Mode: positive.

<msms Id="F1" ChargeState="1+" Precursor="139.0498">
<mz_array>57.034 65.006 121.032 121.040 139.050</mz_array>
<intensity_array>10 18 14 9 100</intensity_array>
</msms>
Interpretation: Likely formula C6H6N2O2 ([M+H]+, ion C6H7N2O2+). Retention time: 3.7 min. Collision energy 35.

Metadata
Organism: Mus musculus
Acquired on: Thermo Q Exactive Orbitrap
Time: embryonic day 12
Health: diabetic pregnancy (hyperglycemic)
Material: maternal serum
Genotype: Akita diabetic dam
Treatment: 13C-glucose infusion of dam for 3 hours
Sample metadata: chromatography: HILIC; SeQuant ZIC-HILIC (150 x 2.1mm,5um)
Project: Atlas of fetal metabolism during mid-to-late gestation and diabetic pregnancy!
